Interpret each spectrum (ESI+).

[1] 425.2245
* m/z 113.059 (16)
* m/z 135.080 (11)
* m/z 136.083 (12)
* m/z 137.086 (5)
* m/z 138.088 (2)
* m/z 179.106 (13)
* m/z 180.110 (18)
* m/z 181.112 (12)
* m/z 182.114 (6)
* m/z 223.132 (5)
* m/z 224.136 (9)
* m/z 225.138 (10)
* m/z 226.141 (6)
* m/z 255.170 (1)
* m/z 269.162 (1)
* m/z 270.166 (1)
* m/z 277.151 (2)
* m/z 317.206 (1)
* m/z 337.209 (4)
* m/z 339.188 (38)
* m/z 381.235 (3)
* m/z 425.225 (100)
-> Likely formula C19H34N2O7 ([M+Na]+, ion C19H34N2NaO7+). Class: Carboxylic acids and derivatives. A better scan would help confirm this. Retention time: 227 s.
Fragment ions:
  425.225: C19H34N2NaO7+ (precursor)
  381.235: C18H34N2NaO5+ (CO2 lost)
  339.188: C15H28N2NaO5+ (C4H6O2 lost)
  337.209: C16H30N2NaO4+ (C3H4O3 lost)
  277.151: C13H22N2NaO3+
  226.141: C10H21NNaO3+
  225.138: C15H17N2+
  223.132: C13H19O3+
  179.106: C11H15O2+
  135.080: C9H11O+
  113.059: C6H9O2+
Possible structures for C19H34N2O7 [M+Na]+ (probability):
  C=C(C)C(=O)OCCOC(=O)NCC(C)(C)CC(C)CCNC(=O)OCCO 0.08
  C=C(C)C(=O)OCCOC(=O)NCCC(C)CC(C)(C)CNC(=O)OCCO 0.06
  C=C(C)C(=O)OCCOC(=O)NCC(C)CC(C)(C)CCNC(=O)OCCO (in silico) 0.05
  C=C(C)C(=O)OCCOC(=O)NCCC(C)(C)CC(C)CNC(=O)OCCO (in silico) 0.04
  none of these 0.77

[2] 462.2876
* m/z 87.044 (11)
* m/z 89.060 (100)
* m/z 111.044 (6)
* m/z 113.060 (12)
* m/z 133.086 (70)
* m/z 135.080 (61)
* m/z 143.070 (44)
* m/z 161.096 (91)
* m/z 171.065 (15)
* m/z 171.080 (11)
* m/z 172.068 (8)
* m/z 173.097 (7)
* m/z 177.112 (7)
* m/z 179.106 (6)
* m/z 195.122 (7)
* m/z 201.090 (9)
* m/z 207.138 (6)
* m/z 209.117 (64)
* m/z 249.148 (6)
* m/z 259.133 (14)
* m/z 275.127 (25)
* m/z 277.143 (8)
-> Ranked ion formulas (unconfirmed): C23H44NO6S+ (score 0.58, explains 82%). Top candidate: [M+H]+ of C23H43NO6S. If C23H44NO6S+: fragment formulas: 249.148 C15H21O3+, 209.117 C12H17O3+, 207.138 C13H19O2+, 201.090 C13H13O2+, 195.122 C8H19O5+, 179.106 C11H15O2+, 173.097 C12H13O+, 171.080 C12H11O+, 171.065 C8H11O4+, 161.096 C11H13O+, 143.070 C7H11O3+, 135.080 C9H11O+, 113.060 C6H9O2+, 111.044 C6H7O2+, 87.044 C4H7O2+. Retention time: 228 s.

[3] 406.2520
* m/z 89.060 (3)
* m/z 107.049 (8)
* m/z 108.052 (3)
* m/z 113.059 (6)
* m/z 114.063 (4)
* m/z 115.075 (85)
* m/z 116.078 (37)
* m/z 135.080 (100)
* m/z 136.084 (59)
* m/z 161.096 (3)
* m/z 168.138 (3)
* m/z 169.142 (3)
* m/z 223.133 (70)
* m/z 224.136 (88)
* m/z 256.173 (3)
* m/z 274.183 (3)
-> Small ions: 135.080 C9H11O+, 115.075 C6H11O2+, 113.059 C6H9O2+, 107.049 C7H7O+. Retention time: 227 s.

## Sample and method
Organism or sample type: Homo sapiens
Acquired on: Q Exactive
Run details: method: C18 reverse phase, ESI positive, Q Exactive; clinical group: no disease reported; material: tooth powder; extract: methanol-water (1:1)
Study: phase2 1000 teeth
MassIVE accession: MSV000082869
